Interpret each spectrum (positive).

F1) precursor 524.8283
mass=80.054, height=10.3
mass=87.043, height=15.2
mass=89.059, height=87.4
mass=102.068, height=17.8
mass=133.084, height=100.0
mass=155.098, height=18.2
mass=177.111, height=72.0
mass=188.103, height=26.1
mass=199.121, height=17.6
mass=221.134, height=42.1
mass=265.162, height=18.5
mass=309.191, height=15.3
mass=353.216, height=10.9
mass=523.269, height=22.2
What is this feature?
Not annotated. Retention time: 3.5 min.

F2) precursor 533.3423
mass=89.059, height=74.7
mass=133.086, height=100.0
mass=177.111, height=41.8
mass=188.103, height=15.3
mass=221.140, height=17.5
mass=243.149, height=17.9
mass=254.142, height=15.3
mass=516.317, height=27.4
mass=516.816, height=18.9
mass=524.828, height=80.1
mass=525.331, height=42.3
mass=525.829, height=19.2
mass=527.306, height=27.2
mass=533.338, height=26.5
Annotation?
By mass alone: 89.059 C4H9O2+. Often a marker: 89.059 (polyethylene glycol unit); isomers are possible. Retention time: 3.5 min.

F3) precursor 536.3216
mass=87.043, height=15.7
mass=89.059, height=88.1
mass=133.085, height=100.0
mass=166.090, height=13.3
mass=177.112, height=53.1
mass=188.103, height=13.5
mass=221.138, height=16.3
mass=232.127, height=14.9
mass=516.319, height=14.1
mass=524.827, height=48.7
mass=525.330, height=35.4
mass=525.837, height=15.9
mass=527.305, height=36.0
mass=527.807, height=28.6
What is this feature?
By mass alone: 89.059 C4H9O2+, 87.043 C4H7O2+. Often a marker: 89.059 (polyethylene glycol unit); isomers are possible. Retention time: 3.4 min.

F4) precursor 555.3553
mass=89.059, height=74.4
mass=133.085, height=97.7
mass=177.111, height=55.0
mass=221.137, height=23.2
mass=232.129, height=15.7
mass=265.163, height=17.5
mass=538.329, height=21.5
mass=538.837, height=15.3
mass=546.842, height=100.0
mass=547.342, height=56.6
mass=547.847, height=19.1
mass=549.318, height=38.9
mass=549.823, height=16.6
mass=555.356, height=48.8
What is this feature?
Tentative composition C30H51O9+. This scan alone may not settle the call. Retention time: 3.5 min.

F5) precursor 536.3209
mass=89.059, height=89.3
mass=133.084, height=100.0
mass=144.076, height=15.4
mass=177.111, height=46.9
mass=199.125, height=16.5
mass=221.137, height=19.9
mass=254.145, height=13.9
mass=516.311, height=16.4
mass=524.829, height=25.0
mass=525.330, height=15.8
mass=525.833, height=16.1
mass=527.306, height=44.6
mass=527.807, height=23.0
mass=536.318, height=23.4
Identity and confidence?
By mass alone: 144.076 C5H10N3O2+, 89.059 C4H9O2+. Often a marker: 89.059 (polyethylene glycol unit); isomers are possible. Retention time: 3.5 min.

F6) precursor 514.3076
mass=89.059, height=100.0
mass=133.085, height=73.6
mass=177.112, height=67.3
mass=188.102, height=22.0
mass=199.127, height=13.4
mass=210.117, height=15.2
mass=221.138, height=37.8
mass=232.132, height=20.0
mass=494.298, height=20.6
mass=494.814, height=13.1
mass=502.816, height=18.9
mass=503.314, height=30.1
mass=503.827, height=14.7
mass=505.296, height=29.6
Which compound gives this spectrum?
Mass differences fit HF to 494.298. By mass alone: 89.059 C4H9O2+. Often a marker: 89.059 (polyethylene glycol unit); isomers are possible. Retention time: 3.4 min.

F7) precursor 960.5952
mass=87.043, height=6.9 C4H7O2+
mass=89.059, height=44.5 C4H9O2+
mass=131.070, height=10.0 C6H11O3+
mass=133.086, height=46.0 C6H13O3+
mass=175.091, height=5.4
mass=177.114, height=12.4
mass=178.114, height=4.9
mass=221.133, height=6.2 C17H17+
mass=258.983, height=4.7
mass=265.158, height=4.4 C19H21O+
mass=649.060, height=4.5
mass=943.553, height=4.6
mass=944.554, height=5.3
mass=960.595, height=100.0 C42H90NO22+ precursor
Best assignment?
Tentative composition C42H90NO22+. Retention time: 3.4 min.

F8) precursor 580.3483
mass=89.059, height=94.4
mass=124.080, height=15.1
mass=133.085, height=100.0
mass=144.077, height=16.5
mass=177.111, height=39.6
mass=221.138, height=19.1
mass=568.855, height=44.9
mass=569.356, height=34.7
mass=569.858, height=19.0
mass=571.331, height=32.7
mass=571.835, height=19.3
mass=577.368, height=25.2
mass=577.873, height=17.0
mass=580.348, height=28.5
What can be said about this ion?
By mass alone: 89.059 C4H9O2+. Often a marker: 89.059 (polyethylene glycol unit); isomers are possible. Retention time: 3.5 min.

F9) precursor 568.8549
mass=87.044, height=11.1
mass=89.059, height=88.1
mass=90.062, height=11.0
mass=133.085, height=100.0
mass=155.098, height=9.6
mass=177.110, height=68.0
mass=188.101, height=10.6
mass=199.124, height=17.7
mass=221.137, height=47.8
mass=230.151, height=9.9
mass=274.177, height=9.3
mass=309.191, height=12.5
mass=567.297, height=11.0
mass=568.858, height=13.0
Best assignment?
By mass alone: 89.059 C4H9O2+, 87.044 C4H7O2+. Often a marker: 89.059 (polyethylene glycol unit); isomers are possible. Retention time: 3.5 min.

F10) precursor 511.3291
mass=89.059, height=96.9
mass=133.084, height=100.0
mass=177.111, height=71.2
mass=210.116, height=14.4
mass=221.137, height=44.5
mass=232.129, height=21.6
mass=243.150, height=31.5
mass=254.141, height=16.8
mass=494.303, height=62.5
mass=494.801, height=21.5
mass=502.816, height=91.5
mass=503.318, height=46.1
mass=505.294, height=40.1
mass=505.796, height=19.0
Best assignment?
Mass differences fit NH3 to 494.303. By mass alone: 89.059 C4H9O2+. Often a marker: 89.059 (polyethylene glycol unit); isomers are possible. Retention time: 3.4 min.

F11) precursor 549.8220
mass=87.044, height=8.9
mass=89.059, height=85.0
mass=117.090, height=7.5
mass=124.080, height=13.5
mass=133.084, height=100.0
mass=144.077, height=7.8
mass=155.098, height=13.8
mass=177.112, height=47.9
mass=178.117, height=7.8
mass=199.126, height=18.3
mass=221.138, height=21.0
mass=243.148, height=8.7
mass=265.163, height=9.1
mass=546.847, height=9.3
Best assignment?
By mass alone: 89.059 C4H9O2+, 87.044 C4H7O2+. Often a marker: 89.059 (polyethylene glycol unit); isomers are possible. Retention time: 3.5 min.

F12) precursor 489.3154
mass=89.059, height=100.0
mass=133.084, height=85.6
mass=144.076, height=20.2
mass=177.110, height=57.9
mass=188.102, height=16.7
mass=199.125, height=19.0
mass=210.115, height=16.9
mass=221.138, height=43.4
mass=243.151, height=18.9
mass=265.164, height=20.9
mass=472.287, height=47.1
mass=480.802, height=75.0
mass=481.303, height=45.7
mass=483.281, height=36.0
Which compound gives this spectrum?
Mass differences fit NH3 to 472.287. By mass alone: 144.076 C5H10N3O2+, 89.059 C4H9O2+. Often a marker: 89.059 (polyethylene glycol unit); isomers are possible. Retention time: 3.4 min.

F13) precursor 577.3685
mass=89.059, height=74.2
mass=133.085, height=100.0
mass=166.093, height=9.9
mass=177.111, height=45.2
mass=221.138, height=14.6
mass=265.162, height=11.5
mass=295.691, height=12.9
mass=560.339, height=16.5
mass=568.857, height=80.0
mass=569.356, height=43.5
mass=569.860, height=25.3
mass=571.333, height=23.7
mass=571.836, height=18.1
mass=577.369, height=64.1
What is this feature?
Mass differences fit NH3 to 560.339. By mass alone: 89.059 C4H9O2+. Often a marker: 89.059 (polyethylene glycol unit); isomers are possible. Retention time: 3.5 min.

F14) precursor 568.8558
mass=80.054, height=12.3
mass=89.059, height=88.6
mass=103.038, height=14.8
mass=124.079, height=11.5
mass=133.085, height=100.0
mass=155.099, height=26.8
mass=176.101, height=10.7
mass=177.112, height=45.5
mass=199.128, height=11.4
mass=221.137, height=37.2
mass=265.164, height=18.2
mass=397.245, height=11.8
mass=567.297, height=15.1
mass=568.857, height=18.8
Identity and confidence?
By mass alone: 103.038 C4H7O3+, 89.059 C4H9O2+. Often a marker: 89.059 (polyethylene glycol unit); isomers are possible. Retention time: 3.5 min.

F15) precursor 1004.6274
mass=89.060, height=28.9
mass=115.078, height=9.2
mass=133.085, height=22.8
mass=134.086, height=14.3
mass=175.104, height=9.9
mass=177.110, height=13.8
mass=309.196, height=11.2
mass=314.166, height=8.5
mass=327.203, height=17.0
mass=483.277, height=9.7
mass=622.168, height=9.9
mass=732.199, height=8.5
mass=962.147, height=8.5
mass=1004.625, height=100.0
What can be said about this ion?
Tentative composition C44H94NO23+. This scan alone may not settle the call. Retention time: 3.4 min.

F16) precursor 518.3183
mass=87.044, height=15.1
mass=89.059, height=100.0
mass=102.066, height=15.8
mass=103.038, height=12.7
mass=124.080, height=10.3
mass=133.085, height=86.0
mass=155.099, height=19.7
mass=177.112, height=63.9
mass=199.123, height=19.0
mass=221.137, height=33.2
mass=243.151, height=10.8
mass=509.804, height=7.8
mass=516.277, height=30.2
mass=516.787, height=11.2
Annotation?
By mass alone: 103.038 C4H7O3+, 89.059 C4H9O2+, 87.044 C4H7O2+. Often a marker: 89.059 (polyethylene glycol unit); isomers are possible. Retention time: 3.4 min.

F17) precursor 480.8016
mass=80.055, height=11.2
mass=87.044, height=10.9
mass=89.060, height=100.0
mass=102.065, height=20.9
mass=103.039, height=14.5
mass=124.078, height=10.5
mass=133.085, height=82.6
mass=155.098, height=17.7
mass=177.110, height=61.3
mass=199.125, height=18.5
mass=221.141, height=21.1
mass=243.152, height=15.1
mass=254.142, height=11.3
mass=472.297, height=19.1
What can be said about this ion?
By mass alone: 103.039 C4H7O3+, 102.065 C3H8N3O+, 89.060 C4H9O2+, 87.044 C4H7O2+. Often a marker: 89.060 (polyethylene glycol unit); isomers are possible. Retention time: 3.4 min.

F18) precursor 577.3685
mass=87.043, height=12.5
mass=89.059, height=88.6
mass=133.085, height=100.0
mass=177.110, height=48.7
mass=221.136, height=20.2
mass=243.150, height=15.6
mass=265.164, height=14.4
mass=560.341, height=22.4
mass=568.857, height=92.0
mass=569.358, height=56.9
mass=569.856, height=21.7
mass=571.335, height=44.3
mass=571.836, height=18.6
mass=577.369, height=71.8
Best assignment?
Mass differences fit NH3 to 560.341. By mass alone: 89.059 C4H9O2+. Often a marker: 89.059 (polyethylene glycol unit); isomers are possible. Retention time: 3.5 min.

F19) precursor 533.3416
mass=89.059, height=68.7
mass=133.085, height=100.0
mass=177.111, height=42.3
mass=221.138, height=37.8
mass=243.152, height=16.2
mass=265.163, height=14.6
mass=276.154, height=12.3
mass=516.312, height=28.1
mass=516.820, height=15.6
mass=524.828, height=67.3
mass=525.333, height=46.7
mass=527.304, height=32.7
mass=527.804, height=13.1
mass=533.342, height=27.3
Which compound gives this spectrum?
By mass alone: 89.059 C4H9O2+. Often a marker: 89.059 (polyethylene glycol unit); isomers are possible. Retention time: 3.4 min.

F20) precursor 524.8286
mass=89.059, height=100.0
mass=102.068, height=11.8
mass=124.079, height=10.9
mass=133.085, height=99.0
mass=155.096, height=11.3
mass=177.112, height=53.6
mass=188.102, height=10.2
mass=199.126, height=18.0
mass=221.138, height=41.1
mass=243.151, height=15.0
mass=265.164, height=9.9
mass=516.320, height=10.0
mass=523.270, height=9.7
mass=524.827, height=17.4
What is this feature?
By mass alone: 89.059 C4H9O2+. Often a marker: 89.059 (polyethylene glycol unit); isomers are possible. Retention time: 3.5 min.

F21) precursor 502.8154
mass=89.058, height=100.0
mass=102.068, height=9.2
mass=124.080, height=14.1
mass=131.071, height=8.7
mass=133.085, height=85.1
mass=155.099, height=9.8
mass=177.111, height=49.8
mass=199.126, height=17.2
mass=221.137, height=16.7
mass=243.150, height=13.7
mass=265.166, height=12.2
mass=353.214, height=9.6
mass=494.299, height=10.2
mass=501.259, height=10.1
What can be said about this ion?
By mass alone: 131.071 C6H11O3+. Retention time: 3.4 min.

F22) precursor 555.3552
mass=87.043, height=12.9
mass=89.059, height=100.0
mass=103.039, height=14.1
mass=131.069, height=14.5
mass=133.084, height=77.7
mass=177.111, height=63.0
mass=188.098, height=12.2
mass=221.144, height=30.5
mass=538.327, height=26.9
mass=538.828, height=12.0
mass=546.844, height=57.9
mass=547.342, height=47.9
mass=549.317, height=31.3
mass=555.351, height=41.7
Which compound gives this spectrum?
Tentative composition C30H51O9+. This scan alone may not settle the call. Some main peaks are unassigned, so the spectrum may be mixed. Retention time: 3.5 min.

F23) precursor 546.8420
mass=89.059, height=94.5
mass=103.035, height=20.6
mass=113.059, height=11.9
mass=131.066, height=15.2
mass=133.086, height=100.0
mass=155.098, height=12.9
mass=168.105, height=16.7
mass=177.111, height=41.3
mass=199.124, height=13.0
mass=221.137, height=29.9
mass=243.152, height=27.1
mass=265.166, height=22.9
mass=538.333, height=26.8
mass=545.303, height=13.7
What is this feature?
By mass alone: 89.059 C4H9O2+. Often a marker: 89.059 (polyethylene glycol unit); isomers are possible. Retention time: 3.5 min.

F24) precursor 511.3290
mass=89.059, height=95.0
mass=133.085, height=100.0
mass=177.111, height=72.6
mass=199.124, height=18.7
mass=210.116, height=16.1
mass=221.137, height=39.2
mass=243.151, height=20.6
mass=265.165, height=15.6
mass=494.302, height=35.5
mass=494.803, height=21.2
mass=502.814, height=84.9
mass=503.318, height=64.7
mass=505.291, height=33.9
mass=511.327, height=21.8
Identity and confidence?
Tentative composition C28H47O8+. This scan alone may not settle the call. Retention time: 3.4 min.

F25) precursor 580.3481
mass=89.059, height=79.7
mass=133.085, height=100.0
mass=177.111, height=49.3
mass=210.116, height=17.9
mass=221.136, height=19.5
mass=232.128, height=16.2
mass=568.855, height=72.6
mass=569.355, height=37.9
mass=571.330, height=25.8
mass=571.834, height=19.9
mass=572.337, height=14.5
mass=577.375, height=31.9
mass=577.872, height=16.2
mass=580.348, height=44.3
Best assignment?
By mass alone: 89.059 C4H9O2+. Often a marker: 89.059 (polyethylene glycol unit); isomers are possible. Retention time: 3.5 min.

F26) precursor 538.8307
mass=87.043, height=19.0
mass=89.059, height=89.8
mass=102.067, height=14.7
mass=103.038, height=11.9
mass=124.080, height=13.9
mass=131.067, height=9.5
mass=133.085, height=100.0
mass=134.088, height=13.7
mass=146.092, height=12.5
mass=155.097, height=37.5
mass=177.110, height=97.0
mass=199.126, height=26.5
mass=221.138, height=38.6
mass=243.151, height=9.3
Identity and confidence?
By mass alone: 89.059 C4H9O2+, 87.043 C4H7O2+. Often a marker: 89.059 (polyethylene glycol unit); isomers are possible. Retention time: 3.5 min.

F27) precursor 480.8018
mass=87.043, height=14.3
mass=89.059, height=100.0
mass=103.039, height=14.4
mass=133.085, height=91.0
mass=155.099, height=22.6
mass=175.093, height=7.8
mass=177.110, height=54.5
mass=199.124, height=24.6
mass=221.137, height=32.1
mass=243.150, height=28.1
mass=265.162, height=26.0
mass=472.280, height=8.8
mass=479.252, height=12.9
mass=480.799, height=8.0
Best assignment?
By mass alone: 103.039 C4H7O3+, 89.059 C4H9O2+, 87.043 C4H7O2+. Often a marker: 89.059 (polyethylene glycol unit); isomers are possible. Retention time: 3.4 min.

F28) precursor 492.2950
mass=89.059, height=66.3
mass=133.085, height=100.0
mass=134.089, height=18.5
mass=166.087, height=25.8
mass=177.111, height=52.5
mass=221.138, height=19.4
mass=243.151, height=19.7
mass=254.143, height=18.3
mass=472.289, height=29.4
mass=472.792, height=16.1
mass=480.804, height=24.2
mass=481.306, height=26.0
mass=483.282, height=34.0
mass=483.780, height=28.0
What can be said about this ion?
Tentative composition C27H42NO7+. This scan alone may not settle the call. Retention time: 3.4 min.

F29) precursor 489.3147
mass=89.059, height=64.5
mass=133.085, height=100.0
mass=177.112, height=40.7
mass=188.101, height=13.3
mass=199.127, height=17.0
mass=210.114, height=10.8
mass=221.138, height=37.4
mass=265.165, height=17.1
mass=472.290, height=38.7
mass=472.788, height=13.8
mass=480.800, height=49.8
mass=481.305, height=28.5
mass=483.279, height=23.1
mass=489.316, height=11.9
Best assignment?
By mass alone: 89.059 C4H9O2+. Often a marker: 89.059 (polyethylene glycol unit); isomers are possible. Retention time: 3.4 min.

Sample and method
Source: Homo sapiens
Instrument: maXis impact HD
Extract: 90% ethanol-water
Material: stool (fecal swab)
Method: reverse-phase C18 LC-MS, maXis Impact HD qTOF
Title: American Gut Phase 1 - Metabolomics
Accession: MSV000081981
